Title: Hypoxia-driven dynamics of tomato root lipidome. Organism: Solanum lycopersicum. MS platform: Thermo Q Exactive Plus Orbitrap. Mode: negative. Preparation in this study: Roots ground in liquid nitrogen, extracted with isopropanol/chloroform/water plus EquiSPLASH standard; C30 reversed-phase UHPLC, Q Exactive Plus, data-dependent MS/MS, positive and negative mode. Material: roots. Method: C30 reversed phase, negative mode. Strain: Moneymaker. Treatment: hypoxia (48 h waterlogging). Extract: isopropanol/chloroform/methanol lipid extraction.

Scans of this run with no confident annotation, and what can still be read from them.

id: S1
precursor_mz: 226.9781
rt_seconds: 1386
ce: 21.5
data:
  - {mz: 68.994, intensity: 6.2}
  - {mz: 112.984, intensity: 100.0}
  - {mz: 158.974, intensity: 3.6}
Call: Reads as inorganic or metal-containing ion. This scan alone may not settle the call.

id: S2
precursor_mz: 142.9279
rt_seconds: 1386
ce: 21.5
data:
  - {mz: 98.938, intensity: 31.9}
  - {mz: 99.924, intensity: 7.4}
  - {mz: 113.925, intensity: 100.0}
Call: Reads as inorganic or metal-containing ion.

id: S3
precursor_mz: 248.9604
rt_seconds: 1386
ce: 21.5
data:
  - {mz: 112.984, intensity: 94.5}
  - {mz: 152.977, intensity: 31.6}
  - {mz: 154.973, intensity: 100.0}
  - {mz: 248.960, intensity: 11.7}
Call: Reads as inorganic or metal-containing ion.

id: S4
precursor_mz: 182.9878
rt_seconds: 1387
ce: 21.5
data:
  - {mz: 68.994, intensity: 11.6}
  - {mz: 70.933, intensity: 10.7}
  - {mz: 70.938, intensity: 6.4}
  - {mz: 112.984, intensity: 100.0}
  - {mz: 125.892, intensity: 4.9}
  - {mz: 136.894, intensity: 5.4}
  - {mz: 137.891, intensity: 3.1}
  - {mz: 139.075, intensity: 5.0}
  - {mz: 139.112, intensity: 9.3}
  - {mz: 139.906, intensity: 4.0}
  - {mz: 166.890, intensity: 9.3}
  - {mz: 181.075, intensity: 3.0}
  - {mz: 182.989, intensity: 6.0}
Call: Reads as inorganic or metal-containing ion.

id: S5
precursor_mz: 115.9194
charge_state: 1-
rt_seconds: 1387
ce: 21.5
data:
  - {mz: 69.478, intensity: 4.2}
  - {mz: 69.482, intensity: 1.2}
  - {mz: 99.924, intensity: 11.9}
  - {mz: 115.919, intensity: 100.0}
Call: Reads as inorganic or metal-containing ion. This scan alone may not settle the call.

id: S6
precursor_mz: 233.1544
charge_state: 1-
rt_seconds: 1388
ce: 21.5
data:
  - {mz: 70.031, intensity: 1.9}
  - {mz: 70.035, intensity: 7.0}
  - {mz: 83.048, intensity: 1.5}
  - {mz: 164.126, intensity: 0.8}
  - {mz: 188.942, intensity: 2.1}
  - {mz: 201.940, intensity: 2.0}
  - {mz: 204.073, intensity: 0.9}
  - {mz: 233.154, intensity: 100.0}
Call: Reads as inorganic or metal-containing ion. This scan alone may not settle the call.

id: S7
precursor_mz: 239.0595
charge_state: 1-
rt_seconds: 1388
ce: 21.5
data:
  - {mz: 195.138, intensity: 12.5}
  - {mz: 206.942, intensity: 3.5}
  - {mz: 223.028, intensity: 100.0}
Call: Ranked ion formulas (unconfirmed): C11H12ClN2O2- 0.20; C8H15O6S- 0.12. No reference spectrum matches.

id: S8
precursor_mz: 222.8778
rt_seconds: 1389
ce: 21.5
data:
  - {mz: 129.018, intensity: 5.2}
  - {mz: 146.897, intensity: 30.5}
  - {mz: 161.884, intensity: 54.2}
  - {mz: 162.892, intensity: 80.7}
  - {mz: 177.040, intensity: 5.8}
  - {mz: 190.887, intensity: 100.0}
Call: Reads as inorganic or metal-containing ion.

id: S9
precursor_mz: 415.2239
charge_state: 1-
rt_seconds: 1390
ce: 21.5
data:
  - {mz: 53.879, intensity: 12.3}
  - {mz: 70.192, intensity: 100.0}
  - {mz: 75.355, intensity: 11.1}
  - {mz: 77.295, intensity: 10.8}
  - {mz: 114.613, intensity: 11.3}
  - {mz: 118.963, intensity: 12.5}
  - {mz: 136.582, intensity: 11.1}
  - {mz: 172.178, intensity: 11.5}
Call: Tentative composition C23H31N2O5-. Another ion of the same compound would help confirm this. Some main peaks are unassigned, so the spectrum may be mixed.

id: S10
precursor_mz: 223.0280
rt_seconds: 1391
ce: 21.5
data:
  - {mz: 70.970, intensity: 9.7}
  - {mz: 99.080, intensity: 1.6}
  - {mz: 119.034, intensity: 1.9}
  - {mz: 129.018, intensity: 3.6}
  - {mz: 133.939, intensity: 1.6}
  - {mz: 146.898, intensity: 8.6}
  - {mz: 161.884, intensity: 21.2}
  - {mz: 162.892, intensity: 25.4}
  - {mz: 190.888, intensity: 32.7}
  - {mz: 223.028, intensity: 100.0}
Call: Reads as inorganic or metal-containing ion. The spectrum may be mixed.

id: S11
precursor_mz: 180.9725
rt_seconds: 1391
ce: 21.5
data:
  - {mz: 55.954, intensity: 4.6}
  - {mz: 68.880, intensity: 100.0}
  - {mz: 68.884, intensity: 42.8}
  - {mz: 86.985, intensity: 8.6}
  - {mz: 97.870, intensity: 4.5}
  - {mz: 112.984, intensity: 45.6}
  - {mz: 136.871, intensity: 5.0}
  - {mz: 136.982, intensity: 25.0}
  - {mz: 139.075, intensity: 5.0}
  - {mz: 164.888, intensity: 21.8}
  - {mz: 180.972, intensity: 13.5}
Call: Reads as inorganic or metal-containing ion. This scan alone may not settle the call.

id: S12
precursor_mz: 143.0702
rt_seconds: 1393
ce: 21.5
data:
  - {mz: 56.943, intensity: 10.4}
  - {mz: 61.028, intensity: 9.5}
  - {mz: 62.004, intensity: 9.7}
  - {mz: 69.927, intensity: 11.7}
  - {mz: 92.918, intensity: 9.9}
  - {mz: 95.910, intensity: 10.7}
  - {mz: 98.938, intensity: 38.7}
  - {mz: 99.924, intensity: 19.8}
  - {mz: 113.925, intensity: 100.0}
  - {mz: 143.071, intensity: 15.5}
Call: Reads as inorganic or metal-containing ion. The spectrum may be mixed.

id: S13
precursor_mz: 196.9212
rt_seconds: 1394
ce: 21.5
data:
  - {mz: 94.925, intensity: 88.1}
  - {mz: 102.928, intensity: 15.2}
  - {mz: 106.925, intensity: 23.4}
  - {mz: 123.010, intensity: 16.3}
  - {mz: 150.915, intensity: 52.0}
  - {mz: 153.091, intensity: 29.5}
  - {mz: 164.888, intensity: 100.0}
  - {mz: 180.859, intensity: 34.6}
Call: Reads as inorganic or metal-containing ion. The spectrum may be mixed.

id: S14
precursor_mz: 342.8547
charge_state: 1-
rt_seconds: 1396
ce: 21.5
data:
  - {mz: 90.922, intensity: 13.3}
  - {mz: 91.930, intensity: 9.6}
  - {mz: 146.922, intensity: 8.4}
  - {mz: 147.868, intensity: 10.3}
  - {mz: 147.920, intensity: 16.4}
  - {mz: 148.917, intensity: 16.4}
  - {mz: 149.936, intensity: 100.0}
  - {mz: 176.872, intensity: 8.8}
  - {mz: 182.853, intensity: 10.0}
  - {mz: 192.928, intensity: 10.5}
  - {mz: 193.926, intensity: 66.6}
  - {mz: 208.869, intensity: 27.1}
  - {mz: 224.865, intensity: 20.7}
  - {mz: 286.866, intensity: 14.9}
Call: Reads as inorganic or metal-containing ion.

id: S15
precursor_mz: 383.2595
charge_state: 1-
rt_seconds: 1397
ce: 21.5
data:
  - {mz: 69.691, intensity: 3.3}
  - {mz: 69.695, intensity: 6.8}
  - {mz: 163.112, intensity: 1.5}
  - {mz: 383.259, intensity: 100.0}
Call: The ion is C25H35O3-. This scan alone may not settle the call.

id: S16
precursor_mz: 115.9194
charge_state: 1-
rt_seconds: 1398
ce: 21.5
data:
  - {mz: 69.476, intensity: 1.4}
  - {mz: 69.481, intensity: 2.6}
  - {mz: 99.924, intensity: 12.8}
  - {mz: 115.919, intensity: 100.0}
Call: Reads as inorganic or metal-containing ion. This scan alone may not settle the call.

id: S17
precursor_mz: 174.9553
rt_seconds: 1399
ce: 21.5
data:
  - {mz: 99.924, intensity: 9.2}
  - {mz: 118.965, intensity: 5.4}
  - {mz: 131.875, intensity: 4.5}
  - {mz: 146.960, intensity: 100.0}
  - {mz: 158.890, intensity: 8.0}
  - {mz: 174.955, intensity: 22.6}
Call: Reads as inorganic or metal-containing ion. This scan alone may not settle the call.

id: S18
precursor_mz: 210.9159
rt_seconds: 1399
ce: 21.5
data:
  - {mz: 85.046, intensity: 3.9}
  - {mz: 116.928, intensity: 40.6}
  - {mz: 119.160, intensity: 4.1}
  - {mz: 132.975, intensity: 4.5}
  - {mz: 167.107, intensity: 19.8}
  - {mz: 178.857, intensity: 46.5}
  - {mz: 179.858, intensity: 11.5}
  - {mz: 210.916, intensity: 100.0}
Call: Reads as inorganic or metal-containing ion.

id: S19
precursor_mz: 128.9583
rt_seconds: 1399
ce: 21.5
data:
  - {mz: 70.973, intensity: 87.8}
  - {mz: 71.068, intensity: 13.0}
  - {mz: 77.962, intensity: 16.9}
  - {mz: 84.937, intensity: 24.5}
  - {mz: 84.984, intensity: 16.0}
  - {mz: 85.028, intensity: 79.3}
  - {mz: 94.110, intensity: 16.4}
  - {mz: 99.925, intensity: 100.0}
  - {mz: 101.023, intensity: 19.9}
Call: Reads as inorganic or metal-containing ion. This scan alone may not settle the call. The spectrum may be mixed.

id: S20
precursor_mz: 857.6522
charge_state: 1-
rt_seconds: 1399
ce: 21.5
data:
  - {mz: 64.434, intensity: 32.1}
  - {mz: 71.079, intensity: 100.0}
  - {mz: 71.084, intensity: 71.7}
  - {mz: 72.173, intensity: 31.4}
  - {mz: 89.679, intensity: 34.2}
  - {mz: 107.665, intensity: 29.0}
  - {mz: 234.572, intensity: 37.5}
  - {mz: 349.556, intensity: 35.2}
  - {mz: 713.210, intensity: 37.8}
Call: Tentative composition C52H89O9-. This scan alone may not settle the call. Some main peaks are unassigned, so the spectrum may be mixed.

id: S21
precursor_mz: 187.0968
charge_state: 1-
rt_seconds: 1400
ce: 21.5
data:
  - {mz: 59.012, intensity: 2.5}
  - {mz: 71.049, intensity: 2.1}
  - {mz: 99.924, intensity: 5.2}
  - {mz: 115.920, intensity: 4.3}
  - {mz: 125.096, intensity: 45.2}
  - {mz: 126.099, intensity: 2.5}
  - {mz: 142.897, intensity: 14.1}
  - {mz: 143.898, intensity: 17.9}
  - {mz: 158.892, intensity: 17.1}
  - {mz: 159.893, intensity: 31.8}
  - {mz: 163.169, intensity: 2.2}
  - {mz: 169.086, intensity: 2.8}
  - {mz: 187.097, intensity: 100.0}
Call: Reads as inorganic or metal-containing ion. This scan alone may not settle the call.

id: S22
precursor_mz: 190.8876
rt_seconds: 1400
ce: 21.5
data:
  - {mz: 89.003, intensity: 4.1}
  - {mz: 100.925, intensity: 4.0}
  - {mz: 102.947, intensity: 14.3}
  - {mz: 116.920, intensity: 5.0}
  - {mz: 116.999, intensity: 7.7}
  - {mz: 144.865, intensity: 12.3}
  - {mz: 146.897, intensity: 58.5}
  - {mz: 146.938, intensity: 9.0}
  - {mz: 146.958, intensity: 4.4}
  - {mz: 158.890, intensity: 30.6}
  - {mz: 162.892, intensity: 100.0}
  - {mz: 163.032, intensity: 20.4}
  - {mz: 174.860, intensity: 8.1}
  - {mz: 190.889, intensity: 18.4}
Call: Reads as inorganic or metal-containing ion. The spectrum may be mixed.

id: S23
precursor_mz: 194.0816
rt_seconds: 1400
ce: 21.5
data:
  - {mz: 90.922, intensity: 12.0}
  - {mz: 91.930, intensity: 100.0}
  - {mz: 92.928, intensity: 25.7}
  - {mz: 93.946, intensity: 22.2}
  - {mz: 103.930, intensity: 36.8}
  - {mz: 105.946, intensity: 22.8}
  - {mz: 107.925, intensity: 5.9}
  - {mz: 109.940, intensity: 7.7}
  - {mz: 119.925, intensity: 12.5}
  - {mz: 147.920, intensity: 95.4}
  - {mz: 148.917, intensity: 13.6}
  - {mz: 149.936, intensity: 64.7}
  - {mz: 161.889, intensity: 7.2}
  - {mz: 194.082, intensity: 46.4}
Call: Reads as inorganic or metal-containing ion. The spectrum may be mixed.

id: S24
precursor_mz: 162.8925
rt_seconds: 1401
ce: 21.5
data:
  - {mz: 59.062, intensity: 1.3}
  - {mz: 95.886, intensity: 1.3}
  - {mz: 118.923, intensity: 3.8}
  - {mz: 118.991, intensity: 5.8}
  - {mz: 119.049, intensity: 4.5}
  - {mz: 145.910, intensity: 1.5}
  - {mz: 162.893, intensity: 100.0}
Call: Reads as inorganic or metal-containing ion. This scan alone may not settle the call.

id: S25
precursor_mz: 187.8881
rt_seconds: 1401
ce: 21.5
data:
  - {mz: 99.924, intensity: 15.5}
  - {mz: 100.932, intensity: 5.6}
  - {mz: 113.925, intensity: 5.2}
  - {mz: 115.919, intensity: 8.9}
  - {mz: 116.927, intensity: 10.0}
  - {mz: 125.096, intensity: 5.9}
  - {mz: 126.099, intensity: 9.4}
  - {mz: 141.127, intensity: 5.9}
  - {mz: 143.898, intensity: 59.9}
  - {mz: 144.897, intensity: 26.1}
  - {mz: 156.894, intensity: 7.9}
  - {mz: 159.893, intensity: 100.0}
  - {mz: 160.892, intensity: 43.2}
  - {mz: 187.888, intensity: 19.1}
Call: Reads as inorganic or metal-containing ion.

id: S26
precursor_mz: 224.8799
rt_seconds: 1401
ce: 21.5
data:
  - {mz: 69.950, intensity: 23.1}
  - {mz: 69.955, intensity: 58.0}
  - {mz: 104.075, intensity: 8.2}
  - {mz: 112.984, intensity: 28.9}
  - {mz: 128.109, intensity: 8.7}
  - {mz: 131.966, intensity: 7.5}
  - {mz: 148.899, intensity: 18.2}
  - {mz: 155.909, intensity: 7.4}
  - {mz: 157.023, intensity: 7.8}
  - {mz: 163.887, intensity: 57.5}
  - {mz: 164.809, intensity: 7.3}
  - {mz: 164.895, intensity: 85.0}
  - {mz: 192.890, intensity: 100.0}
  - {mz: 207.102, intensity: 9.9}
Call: Reads as inorganic or metal-containing ion.

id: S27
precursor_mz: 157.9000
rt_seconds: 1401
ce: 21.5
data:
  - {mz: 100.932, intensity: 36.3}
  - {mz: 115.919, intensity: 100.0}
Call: Reads as inorganic or metal-containing ion.

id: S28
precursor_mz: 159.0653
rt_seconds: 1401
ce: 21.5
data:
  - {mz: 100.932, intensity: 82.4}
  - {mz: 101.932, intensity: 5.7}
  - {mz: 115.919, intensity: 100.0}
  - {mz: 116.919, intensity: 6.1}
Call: Reads as inorganic or metal-containing ion. The spectrum may be mixed.

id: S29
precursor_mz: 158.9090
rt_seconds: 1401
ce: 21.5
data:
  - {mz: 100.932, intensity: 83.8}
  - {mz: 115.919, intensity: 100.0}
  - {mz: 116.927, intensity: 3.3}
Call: Reads as inorganic or metal-containing ion. The spectrum may be mixed.
